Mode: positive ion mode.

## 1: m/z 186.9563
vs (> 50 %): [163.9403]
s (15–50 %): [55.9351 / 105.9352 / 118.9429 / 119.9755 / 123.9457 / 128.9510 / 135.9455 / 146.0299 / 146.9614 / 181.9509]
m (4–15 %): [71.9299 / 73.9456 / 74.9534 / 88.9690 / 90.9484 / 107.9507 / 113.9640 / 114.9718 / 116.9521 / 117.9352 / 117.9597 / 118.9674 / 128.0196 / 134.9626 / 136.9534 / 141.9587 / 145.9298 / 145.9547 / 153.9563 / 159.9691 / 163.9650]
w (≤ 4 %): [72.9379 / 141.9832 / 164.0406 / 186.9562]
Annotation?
Reads as inorganic or metal-containing ion. Retention time: 377 s.

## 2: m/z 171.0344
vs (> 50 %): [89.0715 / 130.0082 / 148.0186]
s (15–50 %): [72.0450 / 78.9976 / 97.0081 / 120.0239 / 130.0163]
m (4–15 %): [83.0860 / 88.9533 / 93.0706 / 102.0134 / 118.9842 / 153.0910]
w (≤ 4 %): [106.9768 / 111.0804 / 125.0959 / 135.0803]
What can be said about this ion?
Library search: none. Formula: undetermined. Retention time: 377 s.

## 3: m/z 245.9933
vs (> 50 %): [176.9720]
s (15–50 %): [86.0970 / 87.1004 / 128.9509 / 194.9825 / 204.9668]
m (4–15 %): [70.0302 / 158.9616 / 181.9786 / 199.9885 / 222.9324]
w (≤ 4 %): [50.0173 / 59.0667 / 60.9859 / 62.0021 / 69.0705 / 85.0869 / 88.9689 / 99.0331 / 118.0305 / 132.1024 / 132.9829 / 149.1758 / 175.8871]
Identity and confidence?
Reads as inorganic or metal-containing ion. Retention time: 377 s.

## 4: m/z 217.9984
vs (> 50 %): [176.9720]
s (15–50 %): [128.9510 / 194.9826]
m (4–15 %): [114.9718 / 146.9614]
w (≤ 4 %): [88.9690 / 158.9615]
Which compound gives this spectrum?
Reads as inorganic or metal-containing ion. Retention time: 378 s.

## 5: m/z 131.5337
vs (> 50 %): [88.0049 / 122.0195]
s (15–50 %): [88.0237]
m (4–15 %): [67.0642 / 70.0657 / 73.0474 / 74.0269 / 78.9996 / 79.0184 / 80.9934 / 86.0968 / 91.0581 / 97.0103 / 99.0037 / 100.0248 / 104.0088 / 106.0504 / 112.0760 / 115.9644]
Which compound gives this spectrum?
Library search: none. Formula: undetermined. Retention time: 378 s.

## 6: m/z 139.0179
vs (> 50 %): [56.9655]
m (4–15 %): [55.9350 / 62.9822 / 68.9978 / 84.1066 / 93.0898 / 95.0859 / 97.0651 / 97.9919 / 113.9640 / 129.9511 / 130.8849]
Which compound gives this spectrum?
Reads as inorganic or metal-containing ion. Retention time: 379 s.

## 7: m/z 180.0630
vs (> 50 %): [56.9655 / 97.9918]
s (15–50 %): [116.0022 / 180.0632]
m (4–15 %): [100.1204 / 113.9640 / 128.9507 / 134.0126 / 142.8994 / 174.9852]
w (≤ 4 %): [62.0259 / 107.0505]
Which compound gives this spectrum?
Ion formula C7H11NNaO3+; adduct and structure open. This ion alone may not settle the call. Much of the strong signal is not assigned to this ion. Retention time: 379 s.

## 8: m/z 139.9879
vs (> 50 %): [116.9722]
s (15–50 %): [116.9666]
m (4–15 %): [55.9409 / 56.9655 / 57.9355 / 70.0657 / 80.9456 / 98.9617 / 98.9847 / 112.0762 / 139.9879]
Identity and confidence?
Reads as inorganic or metal-containing ion. Retention time: 380 s.

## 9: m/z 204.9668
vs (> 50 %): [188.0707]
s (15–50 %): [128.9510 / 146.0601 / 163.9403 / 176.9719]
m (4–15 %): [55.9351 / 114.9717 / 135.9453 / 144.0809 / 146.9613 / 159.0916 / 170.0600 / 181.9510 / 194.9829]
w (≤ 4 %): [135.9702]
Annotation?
Reads as inorganic or metal-containing ion. Retention time: 380 s.

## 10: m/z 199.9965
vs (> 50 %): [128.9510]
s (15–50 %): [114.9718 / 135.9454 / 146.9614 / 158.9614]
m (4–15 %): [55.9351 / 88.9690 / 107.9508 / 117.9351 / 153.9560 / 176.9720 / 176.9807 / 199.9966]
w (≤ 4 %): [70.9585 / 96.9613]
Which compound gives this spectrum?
Reads as inorganic or metal-containing ion. Retention time: 380 s.

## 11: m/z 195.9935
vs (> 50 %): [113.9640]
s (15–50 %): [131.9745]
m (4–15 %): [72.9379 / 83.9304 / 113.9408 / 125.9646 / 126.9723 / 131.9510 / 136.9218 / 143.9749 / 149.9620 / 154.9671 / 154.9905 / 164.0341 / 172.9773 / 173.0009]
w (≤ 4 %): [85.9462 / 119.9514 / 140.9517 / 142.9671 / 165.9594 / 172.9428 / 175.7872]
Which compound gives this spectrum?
Reads as inorganic or metal-containing ion. Retention time: 380 s.

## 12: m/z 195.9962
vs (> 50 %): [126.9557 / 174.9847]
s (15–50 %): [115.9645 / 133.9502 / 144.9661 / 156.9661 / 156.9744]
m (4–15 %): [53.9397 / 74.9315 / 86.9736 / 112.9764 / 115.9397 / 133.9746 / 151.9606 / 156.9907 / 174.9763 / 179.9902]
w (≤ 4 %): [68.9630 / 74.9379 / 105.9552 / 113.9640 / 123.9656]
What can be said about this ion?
Reads as inorganic or metal-containing ion. Retention time: 381 s.

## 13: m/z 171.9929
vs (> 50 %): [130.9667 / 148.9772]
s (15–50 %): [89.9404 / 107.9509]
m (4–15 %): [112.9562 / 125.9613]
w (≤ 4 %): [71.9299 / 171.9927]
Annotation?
Reads as inorganic or metal-containing ion. Retention time: 381 s.

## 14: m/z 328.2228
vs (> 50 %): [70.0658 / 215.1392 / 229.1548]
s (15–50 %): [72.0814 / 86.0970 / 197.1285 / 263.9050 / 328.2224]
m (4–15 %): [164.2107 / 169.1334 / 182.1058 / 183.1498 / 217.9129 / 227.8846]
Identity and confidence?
Main product ions: 229.1548 C11H21N2O3+, 215.1392 C10H19N2O3+, 70.0658 C4H8N+. Tentatively Diprotin B, CC(C)CC(NC(=O)C1CCCN1C(=O)C(N)C(C)C)C(=O)O or a related isomer (C16H29N3O4, [M+H]+). Class: Carboxylic acids and derivatives. Retention time: 382 s.
Chance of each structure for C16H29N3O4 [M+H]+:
  Diprotin B, CC(C)CC(NC(=O)C1CCCN1C(=O)C(N)C(C)C)C(=O)O, p=30%
  CCC(C)C(NC(=O)C1CCCN1C(=O)C(N)C(C)C)C(=O)O, p=11%
  none of these, p=59%

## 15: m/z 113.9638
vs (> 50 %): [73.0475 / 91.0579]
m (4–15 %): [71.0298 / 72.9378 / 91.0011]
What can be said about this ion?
Reads as iron adduct ion (FeC2H4NO+). This scan alone may not settle the call. Retention time: 382 s.

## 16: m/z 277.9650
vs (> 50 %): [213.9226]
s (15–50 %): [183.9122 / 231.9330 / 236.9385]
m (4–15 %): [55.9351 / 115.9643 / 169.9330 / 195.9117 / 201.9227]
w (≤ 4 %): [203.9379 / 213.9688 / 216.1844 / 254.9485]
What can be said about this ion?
Reads as inorganic or metal-containing ion. Retention time: 383 s.

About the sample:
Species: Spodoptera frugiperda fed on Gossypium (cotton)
MS platform: Q Exactive
Preparation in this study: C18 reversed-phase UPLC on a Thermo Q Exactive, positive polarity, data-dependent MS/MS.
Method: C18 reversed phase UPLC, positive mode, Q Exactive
Material: larval midgut content
Dataset: Massive Cotton pos gutcontent faeces
